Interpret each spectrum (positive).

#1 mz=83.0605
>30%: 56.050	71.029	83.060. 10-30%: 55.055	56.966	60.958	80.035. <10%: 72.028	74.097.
[M+H]+ of C4H6N2; best candidate, uncertain: Fomepizole, Cc1cn[nH]c1. RT = 195 s

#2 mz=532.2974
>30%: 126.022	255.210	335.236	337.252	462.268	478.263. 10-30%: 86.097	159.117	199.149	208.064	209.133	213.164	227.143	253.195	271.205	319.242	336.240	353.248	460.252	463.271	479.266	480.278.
Ion C26H46NO8S+, likely [M+H]+ of C26H45NO8S; structure open. RT = 196 s.
Chance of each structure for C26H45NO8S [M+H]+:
- CC(CCC(=O)NCCS(=O)(=O)O)C1CCC2(O)C3C(O)CC4CC(O)CC(O)C4(C)C3CCC12C, p=0.06
- CC(CCC(=O)NCCS(=O)(=O)O)C1CCC2C3C(O)C(O)C4CC(O)CCC4(C)C3CC(O)C12C (in silico), p=0.05
- CC(CCC(=O)NCCS(=O)(=O)O)C1CCC2C3C(O)CC4C(O)C(O)CCC4(C)C3CC(O)C12C, p=0.03
- not listed, p=0.86

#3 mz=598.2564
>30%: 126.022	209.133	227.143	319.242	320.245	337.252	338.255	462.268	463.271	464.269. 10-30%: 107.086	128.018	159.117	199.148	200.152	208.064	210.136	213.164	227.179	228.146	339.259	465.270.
Small ions: 159.117 C12H15+, 107.086 C8H11+. RT = 198 s

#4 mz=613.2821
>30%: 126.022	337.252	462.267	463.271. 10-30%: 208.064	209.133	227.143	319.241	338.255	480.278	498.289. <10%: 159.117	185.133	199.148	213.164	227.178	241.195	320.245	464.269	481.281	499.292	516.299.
Tentatively 3-Sulfocholyltaurine, CC(CCC(=O)NCCS(=O)(=O)O)C1CCC2C3C(O)CC4CC(OS(=O)(=O)O)CCC4(C)C3CC(O)C12C or a related isomer (C26H45NO10S2, [M+NH4]+). Likely class: Steroids and steroid derivatives. RT = 199 s.
Chance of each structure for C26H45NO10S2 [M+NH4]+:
- 3-Sulfocholyltaurine, CC(CCC(=O)NCCS(=O)(=O)O)C1CCC2C3C(O)CC4CC(OS(=O)(=O)O)CCC4(C)C3CC(O)C12C, p=0.28
- CC(CCC(=O)NCCS(=O)(=O)O)C1CCC2C3C(OS(=O)(=O)O)CC4CC(O)CCC4(C)C3CC(O)C12C, p=0.14
- CC(CCC(=O)NCCS(=O)(=O)O)C1CCC2C3C(O)CC4CC(O)CCC4(C)C3CC(OS(=O)(=O)O)C12C (in silico), p=0.03
- not listed, p=0.55

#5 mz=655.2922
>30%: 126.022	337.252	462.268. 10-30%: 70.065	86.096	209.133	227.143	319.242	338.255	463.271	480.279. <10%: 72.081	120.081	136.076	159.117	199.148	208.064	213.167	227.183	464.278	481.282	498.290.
Ion C28H51N2O11S2+, likely [M+NH4]+ of C28H47NO11S2; structure open. Likely class: Steroids and steroid derivatives. RT = 199 s

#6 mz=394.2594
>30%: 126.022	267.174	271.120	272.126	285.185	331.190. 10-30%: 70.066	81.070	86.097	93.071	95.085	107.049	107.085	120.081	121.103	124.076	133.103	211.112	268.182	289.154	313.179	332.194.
Best ion formula, uncertain: C22H36NO5+. RT = 199 s

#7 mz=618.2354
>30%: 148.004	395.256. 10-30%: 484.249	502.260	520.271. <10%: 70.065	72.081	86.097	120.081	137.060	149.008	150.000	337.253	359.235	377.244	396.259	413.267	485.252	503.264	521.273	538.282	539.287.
Tentatively 3-Sulfocholyltaurine, CC(CCC(=O)NCCS(=O)(=O)O)C1CCC2C3C(O)CC4CC(OS(=O)(=O)O)CCC4(C)C3CC(O)C12C or a related isomer (C26H45NO10S2, [M+Na]+). Likely class: Steroids and steroid derivatives. RT = 199 s.
Chance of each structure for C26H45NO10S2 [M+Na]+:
- 3-Sulfocholyltaurine, CC(CCC(=O)NCCS(=O)(=O)O)C1CCC2C3C(O)CC4CC(OS(=O)(=O)O)CCC4(C)C3CC(O)C12C, p=0.14
- CC(CCC(=O)NCCS(=O)(=O)O)C1CCC2C3C(OS(=O)(=O)O)CC4CC(O)CCC4(C)C3CC(O)C12C, p=0.09
- CC(CCC(=O)NCCS(=O)(=O)O)C1CCC2C3C(OS(=O)(=O)O)C(O)C4CC(O)CCC4(C)C3CCC12C, p=0.07
- not listed, p=0.70

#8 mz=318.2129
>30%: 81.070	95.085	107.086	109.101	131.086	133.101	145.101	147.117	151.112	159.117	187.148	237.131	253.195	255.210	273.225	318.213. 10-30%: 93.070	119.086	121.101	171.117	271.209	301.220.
Best ion formula, uncertain: C20H29O3+. What was isolated is the M+1 isotope of that ion. RT = 205 s

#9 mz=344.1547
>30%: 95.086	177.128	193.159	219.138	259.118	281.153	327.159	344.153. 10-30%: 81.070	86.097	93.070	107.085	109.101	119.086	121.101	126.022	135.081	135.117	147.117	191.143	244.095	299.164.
Best ion formula, uncertain: C16H26NO5S+. RT = 205 s

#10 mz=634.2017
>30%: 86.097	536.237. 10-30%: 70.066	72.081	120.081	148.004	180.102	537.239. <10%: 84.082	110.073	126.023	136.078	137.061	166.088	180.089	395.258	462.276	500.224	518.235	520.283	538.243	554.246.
Small ions: 120.081 C8H10N+, 86.097 C5H12N+, 72.081 C4H10N+, 70.066 C4H8N+. RT = 205 s

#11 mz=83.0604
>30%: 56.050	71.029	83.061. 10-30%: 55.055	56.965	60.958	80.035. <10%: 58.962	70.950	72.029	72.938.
Ion formula C4H7N2+; adduct and structure open. This scan alone may not settle the call. RT = 206 s

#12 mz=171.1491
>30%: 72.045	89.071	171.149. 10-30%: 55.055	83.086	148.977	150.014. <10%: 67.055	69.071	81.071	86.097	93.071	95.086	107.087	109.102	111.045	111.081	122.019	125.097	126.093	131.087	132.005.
[M+H]+ of C9H18N2O; best candidate, uncertain: 3-Cyclohexyl-1,1-dimethylurea, CN(C)C(=O)NC1CCCCC1. RT = 207 s.
Chance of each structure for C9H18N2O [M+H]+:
- 3-Cyclohexyl-1,1-dimethylurea, CN(C)C(=O)NC1CCCCC1, p=0.61
- not listed, p=0.39

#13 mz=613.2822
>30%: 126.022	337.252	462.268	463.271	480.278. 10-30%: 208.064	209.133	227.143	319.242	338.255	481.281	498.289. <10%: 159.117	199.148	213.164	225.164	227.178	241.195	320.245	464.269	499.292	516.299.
Tentatively 3-Sulfocholyltaurine, CC(CCC(=O)NCCS(=O)(=O)O)C1CCC2C3C(O)CC4CC(OS(=O)(=O)O)CCC4(C)C3CC(O)C12C or a related isomer (C26H45NO10S2, [M+NH4]+). Likely class: Steroids and steroid derivatives. RT = 210 s.
Chance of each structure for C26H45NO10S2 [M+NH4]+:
- 3-Sulfocholyltaurine, CC(CCC(=O)NCCS(=O)(=O)O)C1CCC2C3C(O)CC4CC(OS(=O)(=O)O)CCC4(C)C3CC(O)C12C, p=0.28
- CC(CCC(=O)NCCS(=O)(=O)O)C1CCC2C3C(OS(=O)(=O)O)CC4CC(O)CCC4(C)C3CC(O)C12C, p=0.14
- CC(CCC(=O)NCCS(=O)(=O)O)C1CCC2C3C(O)CC4CC(O)CCC4(C)C3CC(OS(=O)(=O)O)C12C (in silico), p=0.03
- not listed, p=0.55

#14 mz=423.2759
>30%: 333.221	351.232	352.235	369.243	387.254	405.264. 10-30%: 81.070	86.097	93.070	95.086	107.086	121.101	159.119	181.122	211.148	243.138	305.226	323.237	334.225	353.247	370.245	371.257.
Formula candidates: C25H35N4O2+ (86% of fragment height). Losses from the precursor: H2O to 405.264, 2 H2O to 387.254, 3 H2O to 369.243. Small ions: 121.101 C9H13+, 107.086 C8H11+, 95.086 C7H11+, 93.070 C7H9+, 86.097 C5H12N+, 81.070 C6H9+. RT = 210 s

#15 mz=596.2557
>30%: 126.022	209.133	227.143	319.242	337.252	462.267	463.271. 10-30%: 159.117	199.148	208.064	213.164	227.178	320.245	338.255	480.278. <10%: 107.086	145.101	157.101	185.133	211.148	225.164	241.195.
Tentatively 3-Sulfocholyltaurine, CC(CCC(=O)NCCS(=O)(=O)O)C1CCC2C3C(O)CC4CC(OS(=O)(=O)O)CCC4(C)C3CC(O)C12C or a related isomer (C26H45NO10S2, [M+H]+). Likely class: Steroids and steroid derivatives. RT = 210 s.
Chance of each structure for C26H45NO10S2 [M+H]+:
- 3-Sulfocholyltaurine, CC(CCC(=O)NCCS(=O)(=O)O)C1CCC2C3C(O)CC4CC(OS(=O)(=O)O)CCC4(C)C3CC(O)C12C, p=0.40
- CC(CCC(=O)NCCS(=O)(=O)O)C1CCC2C3C(OS(=O)(=O)O)CC4CC(O)CCC4(C)C3CC(O)C12C, p=0.13
- CC(CCC(=O)NCCS(=O)(=O)O)C1CCC2C3C(OS(=O)(=O)O)C(O)C4CC(O)CCC4(C)C3CCC12C, p=0.06
- not listed, p=0.41

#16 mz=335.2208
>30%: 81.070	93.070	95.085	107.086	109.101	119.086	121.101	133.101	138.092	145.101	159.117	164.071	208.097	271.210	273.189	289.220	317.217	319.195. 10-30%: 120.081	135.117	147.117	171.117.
Small ions: 159.117 C12H15+, 145.101 C11H13+, 133.101 C10H13+, 119.086 C9H11+, 109.101 C8H13+, 107.086 C8H11+, 95.085 C7H11+, 81.070 C6H9+. RT = 212 s

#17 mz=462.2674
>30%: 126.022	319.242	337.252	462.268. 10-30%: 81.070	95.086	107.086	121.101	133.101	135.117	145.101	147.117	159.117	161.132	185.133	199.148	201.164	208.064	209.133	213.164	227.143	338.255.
Best ion formula, uncertain: C26H40NO4S+. RT = 214 s

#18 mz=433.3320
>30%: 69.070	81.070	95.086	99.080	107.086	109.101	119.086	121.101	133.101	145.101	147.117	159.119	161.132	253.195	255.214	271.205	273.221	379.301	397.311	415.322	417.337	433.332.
Losses from the precursor: H2O to 415.322, 2 H2O to 397.311, 3 H2O to 379.301. Small ions: 147.117 C11H15+, 145.101 C11H13+, 121.101 C9H13+, 109.101 C8H13+, 107.086 C8H11+, 95.086 C7H11+, 81.070 C6H9+, 69.070 C5H9+. RT = 215 s

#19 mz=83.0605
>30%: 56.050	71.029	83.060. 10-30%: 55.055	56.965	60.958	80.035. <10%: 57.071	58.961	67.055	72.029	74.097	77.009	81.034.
Ion formula C4H7N2+; adduct and structure open. This scan alone may not settle the call. RT = 217 s

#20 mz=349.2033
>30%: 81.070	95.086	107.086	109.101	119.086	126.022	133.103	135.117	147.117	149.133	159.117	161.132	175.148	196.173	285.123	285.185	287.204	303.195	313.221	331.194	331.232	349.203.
Best ion formula, uncertain: C20H29O5+. RT = 217 s

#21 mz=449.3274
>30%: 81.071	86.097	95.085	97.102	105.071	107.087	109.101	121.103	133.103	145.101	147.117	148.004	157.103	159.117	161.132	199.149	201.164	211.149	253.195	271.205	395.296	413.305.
Losses from the precursor: 2 H2O to 413.305, 3 H2O to 395.296. Small ions: 161.132 C12H17+, 159.117 C12H15+, 147.117 C11H15+, 145.101 C11H13+, 109.101 C8H13+, 107.087 C8H11+, 95.085 C7H11+, 81.071 C6H9+. RT = 217 s

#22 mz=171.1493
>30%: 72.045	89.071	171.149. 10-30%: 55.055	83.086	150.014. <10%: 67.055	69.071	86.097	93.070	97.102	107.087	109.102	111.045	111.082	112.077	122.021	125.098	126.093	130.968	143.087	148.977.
[M+H]+ of C9H18N2O; best candidate, uncertain: 3-Cyclohexyl-1,1-dimethylurea, CN(C)C(=O)NC1CCCCC1. RT = 218 s.
Chance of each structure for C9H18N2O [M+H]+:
- 3-Cyclohexyl-1,1-dimethylurea, CN(C)C(=O)NC1CCCCC1, p=0.61
- not listed, p=0.39

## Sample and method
Organism: Mus musculus
MS platform: Q-Exactive
Preparation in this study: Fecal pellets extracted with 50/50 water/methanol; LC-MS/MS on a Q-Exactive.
Sample metadata: extract: 50/50 water/methanol; time: collection 16; medium: high-fat diet; dose: 8 weeks; genotype: LDLR knockout; material: feces; latitude and longitude as deposited: 32.84 N, 117.26 W; cage: 2; setting: In chamber; treatment: intermittent hypoxia (IHH)
Title: Mouse Fecal Metabolites
